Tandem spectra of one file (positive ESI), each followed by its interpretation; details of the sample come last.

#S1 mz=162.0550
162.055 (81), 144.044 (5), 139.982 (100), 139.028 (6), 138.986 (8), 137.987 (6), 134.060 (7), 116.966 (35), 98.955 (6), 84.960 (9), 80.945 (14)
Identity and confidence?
Ion formula C9H8NO2+; adduct and structure open. May be an in-source fragment. Much of the strong signal is not assigned to this ion. Observed at 1.5 min.

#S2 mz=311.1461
311.144 (100, precursor), 282.028 (13), 266.185 (4), 266.148 (4), 266.112 (17, C10H14N6O3+•), 246.085 (9, C10H10N6O2+•), 241.117 (5), 197.128 (3, C10H17N2O2+), 195.075 (10), 184.096 (11, C9H14NO3+), 180.076 (8), 175.123 (4), 169.133 (4, C9H17N2O+), 156.076 (12, C6H10N3O2+), 152.081 (9, C7H10N3O+), 151.050 (3, C7H7N2O2+), 148.112 (4), 140.070 (4, C7H10NO2+), 136.075 (8, C8H10NO+), 134.096 (44, C9H12N+), 130.086 (8, C6H12NO2+), 128.070 (4, C6H10NO2+), 127.038 (3, C6H7O3+), 120.080 (4, C8H10N+), 116.071 (24, C5H10NO2+), 114.066 (4, C4H8N3O+), 114.055 (3, C5H8NO2+), 112.075 (8, C6H10NO+), 110.071 (9, C5H8N3+), 96.080 (3, C6H10N+), 96.044 (4, C5H6NO+), 86.097 (13, C5H12N+), 84.081 (39, C5H10N+), 74.024 (3, C2H4NO2+), 72.081 (12, C4H10N+), 70.065 (29, C4H8N+)
What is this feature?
Ion formula probably C12H19N6O4+. This spectrum alone may not be enough to confirm it. Confidence 0.70. Observed at 1.5 min.
Possible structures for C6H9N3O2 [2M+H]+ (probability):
histidine, NC(Cc1c[nH]cn1)C(=O)O, p=0.30
other, p=0.70

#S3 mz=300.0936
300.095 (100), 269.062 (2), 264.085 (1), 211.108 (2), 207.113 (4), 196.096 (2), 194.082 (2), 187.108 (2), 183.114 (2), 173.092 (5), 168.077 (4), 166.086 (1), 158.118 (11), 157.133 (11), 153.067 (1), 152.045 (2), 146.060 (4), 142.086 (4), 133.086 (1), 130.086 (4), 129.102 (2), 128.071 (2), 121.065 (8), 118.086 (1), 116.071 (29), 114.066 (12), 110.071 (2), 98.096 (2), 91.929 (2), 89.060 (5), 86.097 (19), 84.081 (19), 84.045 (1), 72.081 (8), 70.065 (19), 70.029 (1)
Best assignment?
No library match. Candidate ion formulas, none certain: C10H14N5O6+ (76% of fragment height). Top candidate: [M+H]+ of C10H13N5O6. If C10H14N5O6+: peaks explained: 173.092 C7H13N2O3+, 168.077 C7H10N3O2+, 152.045 C6H6N3O2+, 142.086 C7H12NO2+, 130.086 C6H12NO2+, 128.071 C6H10NO2+, 116.071 C5H10NO2+, 114.066 C4H8N3O+, 110.071 C5H8N3+, 98.096 C6H12N+, 89.060 C4H9O2+, 84.081 C5H10N+, 84.045 C4H6NO+, 72.081 C4H10N+, 70.065 C4H8N+, 70.029 C3H4NO+. Observed at 1.5 min.

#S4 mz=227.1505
227.150 (100, precursor), 210.076 (28), 209.116 (16, C10H15N3O2+•), 191.106 (20, C10H13N3O+•), 182.148 (9), 182.081 (6), 181.145 (88, C9H17N4+ (loss of CH2O2)), 180.113 (22, C9H14N3O+ (loss of CH5NO)), 167.107 (12), 163.940 (6), 163.112 (8), 149.096 (22), 145.101 (7), 131.085 (14), 126.055 (22, C6H8NO2+), 125.082 (17, C5H9N4+), 121.101 (6), 121.065 (6, C8H9O+), 119.086 (4), 112.075 (6), 111.044 (5, C6H7O2+), 107.085 (6, C8H11+), 90.977 (5), 86.096 (10, C5H12N+), 85.065 (27, C5H9O+), 84.081 (10, C5H10N+), 71.050 (6, C4H7O+), 70.065 (8, C4H8N+), 69.070 (6, C5H9+), 67.055 (6, C5H7+)
What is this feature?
Ion formula probably C10H19N4O2+. Confidence 0.54. Observed at 1.4 min.

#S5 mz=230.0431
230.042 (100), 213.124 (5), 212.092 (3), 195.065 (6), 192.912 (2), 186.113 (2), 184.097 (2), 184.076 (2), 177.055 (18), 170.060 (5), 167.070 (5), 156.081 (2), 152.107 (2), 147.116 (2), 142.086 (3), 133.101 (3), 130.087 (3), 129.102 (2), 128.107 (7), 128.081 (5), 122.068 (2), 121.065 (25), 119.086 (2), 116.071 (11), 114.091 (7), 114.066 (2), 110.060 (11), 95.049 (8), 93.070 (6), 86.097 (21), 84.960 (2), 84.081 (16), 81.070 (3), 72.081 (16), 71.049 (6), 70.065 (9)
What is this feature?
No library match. No confident formula. Fragments with one fitting formula: 116.071 C5H10NO2+, 72.081 C4H10N+, 71.049 C4H7O+, 70.065 C4H8N+. Observed at 1.5 min.

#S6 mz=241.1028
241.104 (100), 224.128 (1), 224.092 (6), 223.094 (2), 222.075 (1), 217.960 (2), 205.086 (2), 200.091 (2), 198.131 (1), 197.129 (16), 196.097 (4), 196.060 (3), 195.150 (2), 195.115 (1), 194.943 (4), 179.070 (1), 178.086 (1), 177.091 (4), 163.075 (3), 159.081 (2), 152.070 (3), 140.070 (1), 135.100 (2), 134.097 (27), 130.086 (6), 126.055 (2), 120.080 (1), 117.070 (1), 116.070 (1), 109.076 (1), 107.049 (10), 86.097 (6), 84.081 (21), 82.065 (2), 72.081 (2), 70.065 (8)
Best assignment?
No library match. No confident formula. Fragments with one fitting formula: 70.065 C4H8N+. Observed at 1.5 min.

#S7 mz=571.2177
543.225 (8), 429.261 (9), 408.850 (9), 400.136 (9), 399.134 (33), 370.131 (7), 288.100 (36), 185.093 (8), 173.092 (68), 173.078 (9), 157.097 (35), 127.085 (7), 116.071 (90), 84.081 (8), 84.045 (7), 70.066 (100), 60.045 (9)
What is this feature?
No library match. No confident formula. Fragments with one fitting formula: 173.092 C7H13N2O3+, 116.071 C5H10NO2+, 84.081 C5H10N+, 84.045 C4H6NO+, 70.066 C4H8N+, 60.045 C2H6NO+. Observed at 1.4 min.

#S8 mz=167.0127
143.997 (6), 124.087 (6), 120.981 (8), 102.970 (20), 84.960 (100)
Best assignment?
Probably not a sample metabolite as such: calcium adduct ion, CaC5H7N2O2+. Confidence 0.86. Observed at 1.5 min.

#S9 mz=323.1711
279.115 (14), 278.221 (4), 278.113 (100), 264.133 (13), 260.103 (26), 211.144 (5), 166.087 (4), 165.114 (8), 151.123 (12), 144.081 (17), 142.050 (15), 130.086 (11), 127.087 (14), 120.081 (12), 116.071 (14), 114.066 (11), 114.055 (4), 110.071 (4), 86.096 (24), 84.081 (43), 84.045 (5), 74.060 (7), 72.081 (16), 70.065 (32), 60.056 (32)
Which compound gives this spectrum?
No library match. Candidate ion formulas, none certain: C15H23N4O4+ (96% of fragment height). Losses from the precursor: C2H7N to 278.113. Fragments with one fitting formula: 151.123 C9H15N2+, 144.081 C10H10N+, 142.050 C6H8NO3+, 120.081 C8H10N+, 116.071 C5H10NO2+, 86.096 C5H12N+, 84.081 C5H10N+, 74.060 C3H8NO+, 72.081 C4H10N+, 70.065 C4H8N+. Observed at 1.5 min.

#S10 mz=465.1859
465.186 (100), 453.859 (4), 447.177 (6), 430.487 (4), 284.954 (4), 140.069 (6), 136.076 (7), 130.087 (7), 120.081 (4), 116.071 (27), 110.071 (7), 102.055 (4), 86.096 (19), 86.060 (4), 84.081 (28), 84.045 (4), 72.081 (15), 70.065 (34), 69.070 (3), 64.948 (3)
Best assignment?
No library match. Candidate ion formulas, none certain: C22H29N2O9+ (77% of fragment height). Top candidate: [M+H]+ of C22H28N2O9. If C22H29N2O9+: fragment formulas: 447.177 C22H27N2O8+, 136.076 C8H10NO+, 130.087 C6H12NO2+, 120.081 C8H10N+, 116.071 C5H10NO2+, 102.055 C4H8NO2+, 86.096 C5H12N+, 86.060 C4H8NO+, 84.081 C5H10N+, 84.045 C4H6NO+, 72.081 C4H10N+, 70.065 C4H8N+, 69.070 C5H9+. Losses from the precursor: H2O to 447.177. Observed at 1.5 min.

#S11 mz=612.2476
440.163 (12, C23H26N3O4S+), 423.136 (6), 373.157 (11), 369.125 (11), 278.114 (10), 209.092 (34, C10H13N2O3+), 208.108 (38, C10H14N3O2+), 195.077 (7, C9H11N2O3+), 187.822 (5), 181.098 (12, C9H13N2O2+), 180.114 (8, C9H14N3O+), 173.092 (43, C7H13N2O3+), 173.076 (11), 171.888 (6), 129.066 (13, C5H9N2O2+), 116.070 (96, C5H10NO2+), 115.087 (6, C5H11N2O+), 112.039 (6, C5H6NO2+), 111.965 (5), 101.071 (14, C4H9N2O+), 100.022 (11, C4H6NS+), 86.096 (5, C5H12N+), 84.081 (11, C5H10N+), 84.045 (20, C4H6NO+), 72.081 (5, C4H10N+), 70.065 (100, C4H8N+), 53.052 (4)
Annotation?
Likely formula C25H37N7O9S ([M+H]+, ion C25H38N7O9S+). Confidence 0.73. Observed at 1.5 min.

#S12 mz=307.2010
307.201 (100, precursor), 290.139 (2), 290.102 (2), 289.115 (2), 265.191 (4, C15H25N2O2+ (loss of C2H2O)), 263.211 (2, C16H27N2O+ (loss of CO2)), 262.074 (5), 231.075 (2), 230.082 (2), 229.098 (1), 221.092 (8, C11H13N2O3+ (loss of C6H14)), 220.170 (1, C14H22NO+ (loss of C3H5NO2)), 138.053 (2), 137.116 (2), 136.112 (23, C9H14N+), 136.075 (2, C8H10NO+), 130.086 (15, C6H12NO2+), 130.050 (1, C5H8NO3+), 129.102 (1, C6H13N2O+), 128.107 (2, C7H14NO+), 126.091 (9, C7H12NO+), 116.070 (6, C5H10NO2+), 110.071 (2), 102.091 (6, C5H12NO+), 87.044 (2, C4H7O2+), 86.097 (21, C5H12N+), 85.084 (2), 85.065 (2, C5H9O+), 84.081 (32, C5H10N+), 72.081 (5, C4H10N+), 72.045 (1, C3H6NO+), 70.066 (14, C4H8N+), 69.070 (2, C5H9+), 67.055 (1, C5H7+), 60.045 (4, C2H6NO+), 56.050 (2, C3H6N+)
What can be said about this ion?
Likely formula C17H26N2O3 ([M+H]+, ion C17H27N2O3+). Confidence 0.78. Observed at 1.5 min.
Possible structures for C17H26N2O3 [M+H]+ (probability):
CC(=O)NC(CCCCNCCCc1ccccc1)C(=O)O (in silico), p=0.15
other, p=0.85

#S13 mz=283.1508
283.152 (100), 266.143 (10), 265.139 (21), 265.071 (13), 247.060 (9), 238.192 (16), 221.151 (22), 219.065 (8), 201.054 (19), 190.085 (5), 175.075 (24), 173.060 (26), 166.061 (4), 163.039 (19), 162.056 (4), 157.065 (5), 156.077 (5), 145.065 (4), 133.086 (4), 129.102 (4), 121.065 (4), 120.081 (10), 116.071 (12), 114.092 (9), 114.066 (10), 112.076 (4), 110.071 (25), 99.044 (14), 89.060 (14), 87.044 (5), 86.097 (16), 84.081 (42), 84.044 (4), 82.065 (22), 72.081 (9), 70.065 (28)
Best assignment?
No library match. No confident formula. Fragments with one fitting formula: 133.086 C6H13O3+, 129.102 C6H13N2O+, 116.071 C5H10NO2+, 114.092 C6H12NO+, 99.044 C5H7O2+, 89.060 C4H9O2+, 87.044 C4H7O2+, 86.097 C5H12N+, 84.081 C5H10N+, 82.065 C5H8N+, 72.081 C4H10N+, 70.065 C4H8N+. Observed at 1.5 min.

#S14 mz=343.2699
343.270 (100, precursor), 321.012 (3), 320.010 (11), 307.164 (3), 250.987 (8), 215.140 (5, C10H19N2O3+), 213.160 (26, C11H21N2O2+), 212.067 (3), 206.067 (3), 201.123 (3, C9H17N2O3+), 200.139 (16, C9H18N3O2+), 198.160 (7, C10H20N3O+), 189.179 (3), 188.175 (32, C9H22N3O+), 185.093 (3, C8H13N2O3+), 183.112 (2, C9H15N2O2+), 178.072 (7), 171.149 (24, C9H19N2O+), 156.077 (6, C6H10N3O2+), 155.118 (3, C8H15N2O+), 140.068 (6), 132.102 (3, C6H14NO2+), 130.086 (7, C6H12NO2+), 129.102 (6, C6H13N2O+), 128.107 (32, C7H14NO+), 120.081 (5, C8H10N+), 116.071 (20, C5H10NO2+), 114.091 (20, C6H12NO+), 114.066 (10, C4H8N3O+), 110.072 (11, C5H8N3+), 100.076 (47, C5H10NO+), 86.096 (44, C5H12N+), 84.081 (33, C5H10N+), 74.060 (3, C3H8NO+), 72.081 (22, C4H10N+), 70.065 (41, C4H8N+)
What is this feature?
Likely formula C17H34N4O3 ([M+H]+, ion C17H35N4O3+). Confidence 0.78. Observed at 1.5 min.

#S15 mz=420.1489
375.151 (7), 360.130 (21, C15H22NO9+ (loss of C2H4O2)), 316.139 (5, C14H22NO7+), 293.112 (8), 262.092 (6, C10H16NO7+), 244.081 (23, C10H14NO6+), 207.095 (4), 200.091 (9, C9H14NO4+), 140.069 (5), 136.075 (5, C8H10NO+), 134.045 (6, C4H8NO4+), 130.087 (7, C6H12NO2+), 129.103 (5), 128.070 (32, C6H10NO2+), 127.032 (7), 120.081 (7, C8H10N+), 116.071 (29, C5H10NO2+), 111.044 (16, C6H7O2+), 110.060 (14, C6H8NO+), 102.055 (5, C4H8NO2+), 90.056 (4, C3H8NO2+), 89.060 (100, C4H9O2+), 86.097 (22, C5H12N+), 86.060 (5, C4H8NO+), 84.081 (43, C5H10N+), 84.044 (7, C4H6NO+), 83.050 (4, C5H7O+), 82.065 (5, C5H8N+), 74.060 (5, C3H8NO+), 72.081 (25, C4H10N+), 70.065 (41, C4H8N+), 70.029 (5, C3H4NO+), 59.050 (44, C3H7O+)
Best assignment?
Ion formula probably C17H26NO11+. Confidence 0.59. Observed at 1.4 min.

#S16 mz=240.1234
240.123 (100, precursor), 223.094 (5), 222.111 (7, C12H16NO3+ (loss of H2O)), 222.077 (4), 217.960 (11), 199.107 (13), 197.128 (29), 195.115 (8), 195.099 (5), 195.065 (4, C10H11O4+ (loss of C2H7N)), 194.944 (13), 194.117 (6, C11H16NO2+ (loss of CH2O2)), 181.086 (6, C10H13O3+ (loss of C2H5NO)), 177.091 (10, C11H13O2+ (loss of CH5NO2)), 166.050 (5, C8H8NO3+ (loss of C4H10O)), 153.102 (10), 152.070 (4, C8H10NO2+ (loss of C4H8O2)), 134.096 (68, C9H12N+), 130.087 (12, C6H12NO2+), 126.055 (27, C6H8NO2+), 123.080 (5, C8H11O+), 120.081 (4, C8H10N+), 119.086 (5, C9H11+), 116.071 (5, C5H10NO2+), 115.050 (15), 114.067 (5), 110.072 (4), 108.045 (27, C6H6NO+), 107.049 (25, C7H7O+), 105.070 (5, C8H9+), 89.060 (6, C4H9O2+), 86.096 (13, C5H12N+), 84.081 (50, C5H10N+), 72.081 (11, C4H10N+), 70.065 (20, C4H8N+), 69.070 (13, C5H9+)
What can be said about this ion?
Ion formula C12H18NO4+; adduct and structure open. A better scan would help confirm this. Confidence 0.96. Observed at 1.4 min.
Possible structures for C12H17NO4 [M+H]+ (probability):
CCc1c(O)c(=O)ccn1CCCCC(=O)O (in silico), p=0.16
other, p=0.84

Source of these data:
Sample origin: Mus musculus
Instrument: Q Exactive
Study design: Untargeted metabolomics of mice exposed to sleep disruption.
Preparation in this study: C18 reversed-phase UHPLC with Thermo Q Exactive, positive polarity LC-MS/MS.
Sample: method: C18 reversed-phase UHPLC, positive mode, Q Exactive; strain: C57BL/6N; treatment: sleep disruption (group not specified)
Title: ONR MouseStudy
